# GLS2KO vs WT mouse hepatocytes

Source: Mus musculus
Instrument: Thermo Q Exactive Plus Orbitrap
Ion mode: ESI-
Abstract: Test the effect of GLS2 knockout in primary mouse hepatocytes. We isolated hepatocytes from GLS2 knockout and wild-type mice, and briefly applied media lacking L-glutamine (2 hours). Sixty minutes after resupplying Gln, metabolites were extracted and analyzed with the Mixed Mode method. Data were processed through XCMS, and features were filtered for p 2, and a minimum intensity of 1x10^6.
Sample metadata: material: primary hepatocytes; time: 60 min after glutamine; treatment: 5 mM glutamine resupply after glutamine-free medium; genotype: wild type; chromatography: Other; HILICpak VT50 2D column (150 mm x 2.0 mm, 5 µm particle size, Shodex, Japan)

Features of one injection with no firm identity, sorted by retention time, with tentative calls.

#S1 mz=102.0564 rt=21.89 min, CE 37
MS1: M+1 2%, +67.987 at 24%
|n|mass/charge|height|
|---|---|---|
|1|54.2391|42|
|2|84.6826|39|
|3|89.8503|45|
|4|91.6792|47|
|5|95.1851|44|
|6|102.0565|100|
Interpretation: The ion is C4H8NO2-. Possibly formed in the source. Much of the strong signal is not assigned to this ion.

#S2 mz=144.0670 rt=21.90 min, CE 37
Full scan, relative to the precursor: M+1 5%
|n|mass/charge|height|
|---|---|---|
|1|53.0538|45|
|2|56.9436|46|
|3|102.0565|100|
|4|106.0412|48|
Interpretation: Ion C6H10NO3-, likely [M-H]- of C6H11NO3; structure open. Much of the strong signal is not assigned to this ion.

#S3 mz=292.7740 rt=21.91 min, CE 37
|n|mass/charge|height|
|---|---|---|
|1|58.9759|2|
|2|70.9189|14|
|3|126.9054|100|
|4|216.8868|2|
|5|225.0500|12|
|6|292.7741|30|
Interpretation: Likely inorganic or metal-containing ion.

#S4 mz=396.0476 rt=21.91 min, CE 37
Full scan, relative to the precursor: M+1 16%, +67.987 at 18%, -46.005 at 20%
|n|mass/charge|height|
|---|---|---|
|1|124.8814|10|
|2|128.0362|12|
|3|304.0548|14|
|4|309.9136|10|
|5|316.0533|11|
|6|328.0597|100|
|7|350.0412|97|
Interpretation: Mass differences fit CH2O2 to 350.0412.

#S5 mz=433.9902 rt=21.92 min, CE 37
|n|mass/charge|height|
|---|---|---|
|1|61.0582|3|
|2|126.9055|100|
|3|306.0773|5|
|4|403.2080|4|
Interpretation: Likely inorganic or metal-containing ion.

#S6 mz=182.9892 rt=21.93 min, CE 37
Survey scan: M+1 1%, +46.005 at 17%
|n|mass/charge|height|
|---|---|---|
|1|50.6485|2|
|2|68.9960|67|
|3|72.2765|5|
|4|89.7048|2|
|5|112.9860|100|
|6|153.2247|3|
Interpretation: The ion is C3HF6O2-. Likely class: Organooxygen compounds.
Assigned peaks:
  112.9860 C2F3O2- loss of CHF3
  68.9960 CF3- loss of C2HF3O2

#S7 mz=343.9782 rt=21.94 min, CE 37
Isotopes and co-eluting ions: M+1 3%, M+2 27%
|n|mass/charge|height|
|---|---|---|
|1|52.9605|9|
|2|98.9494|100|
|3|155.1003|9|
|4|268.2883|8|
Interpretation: Likely inorganic or metal-containing ion.

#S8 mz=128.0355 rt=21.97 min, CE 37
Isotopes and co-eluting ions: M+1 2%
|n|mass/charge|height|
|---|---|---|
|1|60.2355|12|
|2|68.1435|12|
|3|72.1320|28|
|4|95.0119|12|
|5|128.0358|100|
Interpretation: The ion is C5H6NO3-. A better scan would help confirm this.
